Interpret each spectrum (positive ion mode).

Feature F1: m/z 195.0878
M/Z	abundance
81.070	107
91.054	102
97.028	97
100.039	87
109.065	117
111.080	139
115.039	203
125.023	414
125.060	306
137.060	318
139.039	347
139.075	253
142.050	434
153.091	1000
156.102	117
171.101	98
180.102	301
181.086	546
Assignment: By mass alone: 142.050 C6H8NO3+, 139.039 C7H7O3+, 125.023 C6H5O3+. Elutes at 10.0 min.

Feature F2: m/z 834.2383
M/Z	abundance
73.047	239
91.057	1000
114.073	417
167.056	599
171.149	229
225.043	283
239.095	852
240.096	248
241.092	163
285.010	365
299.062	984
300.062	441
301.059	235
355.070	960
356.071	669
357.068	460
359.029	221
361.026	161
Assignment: By mass alone: 171.149 C9H19N2O+. Elutes at 11.3 min.

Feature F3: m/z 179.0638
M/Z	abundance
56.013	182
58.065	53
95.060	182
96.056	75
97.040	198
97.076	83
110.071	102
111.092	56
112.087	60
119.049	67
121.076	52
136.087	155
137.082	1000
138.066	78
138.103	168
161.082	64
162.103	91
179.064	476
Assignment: By mass alone: 121.076 C7H9N2+, 95.060 C5H7N2+. Elutes at 11.1 min.

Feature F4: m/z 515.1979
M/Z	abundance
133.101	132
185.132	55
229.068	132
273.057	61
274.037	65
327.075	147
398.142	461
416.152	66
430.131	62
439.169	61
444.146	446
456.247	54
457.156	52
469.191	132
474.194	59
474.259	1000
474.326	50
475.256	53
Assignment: By mass alone: 133.101 C10H13+. Elutes at 7.6 min.

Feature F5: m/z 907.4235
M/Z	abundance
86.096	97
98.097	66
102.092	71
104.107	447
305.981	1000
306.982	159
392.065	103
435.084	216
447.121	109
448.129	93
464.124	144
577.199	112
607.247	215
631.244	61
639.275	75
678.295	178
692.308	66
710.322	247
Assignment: By mass alone: 104.107 C5H14NO+, 102.092 C5H12NO+, 86.096 C5H12N+. Commonly read as 104.107 (choline), though other structures fit. Elutes at 8.7 min.

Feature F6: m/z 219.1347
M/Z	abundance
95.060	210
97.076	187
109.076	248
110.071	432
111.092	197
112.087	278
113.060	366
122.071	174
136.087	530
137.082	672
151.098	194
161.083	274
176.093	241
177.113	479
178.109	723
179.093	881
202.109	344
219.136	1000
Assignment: Losses from the precursor: NH3 to 202.109. Ion formula C10H15N6+; adduct and structure open. Elutes at 11.9 min.

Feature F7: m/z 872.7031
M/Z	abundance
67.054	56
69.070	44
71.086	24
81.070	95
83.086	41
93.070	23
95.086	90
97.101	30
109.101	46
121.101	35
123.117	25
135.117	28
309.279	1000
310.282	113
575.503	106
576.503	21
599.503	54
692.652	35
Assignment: By mass alone: 95.086 C7H11+, 81.070 C6H9+, 67.054 C5H7+. Elutes at 10.3 min.

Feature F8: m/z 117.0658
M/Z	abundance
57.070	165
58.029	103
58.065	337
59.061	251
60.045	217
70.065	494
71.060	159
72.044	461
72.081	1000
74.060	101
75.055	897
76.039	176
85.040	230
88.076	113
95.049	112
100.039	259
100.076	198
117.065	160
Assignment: Losses from the precursor: NH3 to 100.039, CH4O to 85.040, C2H2O to 75.055, CH3NO to 72.044. Likely formula C4H8N2O2 ([M+H]+, ion C4H9N2O2+). Elutes at 10.4 min.
Structure candidates for C4H8N2O2 [M+H]+, most likely first: CC(=O)NNC(C)=O: 11%; N-Acetylglycinamide, CC(=O)NCC(N)=O: 4%; none of these: 85%

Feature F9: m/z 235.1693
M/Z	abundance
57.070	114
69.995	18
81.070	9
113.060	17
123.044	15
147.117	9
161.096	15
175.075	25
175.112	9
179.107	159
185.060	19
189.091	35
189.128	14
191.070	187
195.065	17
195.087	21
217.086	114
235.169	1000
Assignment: Losses from the precursor: C4H8 to 179.107. Likely formula C15H22O2 ([M+H]+, ion C15H23O2+). Elutes at 9.0 min.

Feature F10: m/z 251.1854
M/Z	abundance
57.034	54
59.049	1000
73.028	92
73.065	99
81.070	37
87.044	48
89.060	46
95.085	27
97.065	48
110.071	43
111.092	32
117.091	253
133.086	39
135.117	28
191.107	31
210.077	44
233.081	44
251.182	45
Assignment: [M+H]+ of C12H26O5; a weak lead is Tetrapropylene glycol, CC(O)COC(C)COC(C)COC(C)CO or something close to it. Class: Organooxygen compounds. Elutes at 10.3 min.
Structure candidates for C12H26O5 [M+H]+, most likely first: Tetrapropylene glycol, CC(O)COC(C)COC(C)COC(C)CO: 37%; CC(O)COC(C)COCC(C)OCC(C)O: 3%; none of these: 60%

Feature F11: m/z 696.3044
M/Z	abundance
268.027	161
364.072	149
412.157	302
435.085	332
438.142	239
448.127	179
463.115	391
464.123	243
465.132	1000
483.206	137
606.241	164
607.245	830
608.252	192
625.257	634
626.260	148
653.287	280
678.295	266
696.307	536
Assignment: Losses from the precursor: H2O to 678.295. Elutes at 6.7 min.

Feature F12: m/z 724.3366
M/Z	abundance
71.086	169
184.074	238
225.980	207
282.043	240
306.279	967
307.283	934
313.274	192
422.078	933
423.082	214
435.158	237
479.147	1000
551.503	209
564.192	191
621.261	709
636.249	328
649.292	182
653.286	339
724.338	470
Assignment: By mass alone: 71.086 C5H11+. Elutes at 8.9 min.

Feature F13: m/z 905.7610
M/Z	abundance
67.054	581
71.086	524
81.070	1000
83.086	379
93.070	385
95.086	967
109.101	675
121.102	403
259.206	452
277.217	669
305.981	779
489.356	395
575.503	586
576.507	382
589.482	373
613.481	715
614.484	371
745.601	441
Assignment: Best ion formula, uncertain: C59H101O6+. Elutes at 9.9 min.

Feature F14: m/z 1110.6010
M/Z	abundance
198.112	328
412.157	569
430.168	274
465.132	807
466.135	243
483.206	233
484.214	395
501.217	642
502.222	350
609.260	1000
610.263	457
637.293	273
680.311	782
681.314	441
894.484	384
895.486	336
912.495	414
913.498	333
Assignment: No confident match or formula. Elutes at 9.3 min.

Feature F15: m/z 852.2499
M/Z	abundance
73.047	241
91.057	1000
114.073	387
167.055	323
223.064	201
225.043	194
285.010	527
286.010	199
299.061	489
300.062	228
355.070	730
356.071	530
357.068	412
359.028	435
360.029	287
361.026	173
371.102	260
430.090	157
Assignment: Likely siloxane background ion. Elutes at 10.4 min.

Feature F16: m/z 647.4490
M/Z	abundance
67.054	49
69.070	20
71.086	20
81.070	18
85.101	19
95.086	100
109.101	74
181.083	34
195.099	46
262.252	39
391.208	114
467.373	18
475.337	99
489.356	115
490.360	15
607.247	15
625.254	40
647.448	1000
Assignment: Best ion formula, uncertain: C36H64NaO8+. Elutes at 9.7 min.

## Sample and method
MS platform: Q Exactive
Study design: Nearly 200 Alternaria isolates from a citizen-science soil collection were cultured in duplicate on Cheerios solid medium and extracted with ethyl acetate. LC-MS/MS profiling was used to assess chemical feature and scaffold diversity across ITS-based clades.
Material: altertoxin II
Run type: standard
Method: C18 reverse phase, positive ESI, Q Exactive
Extract: ethyl acetate
Title: Chemical and Genetic Fungal Diversity
Tags: LCMS, ALTERNARIA
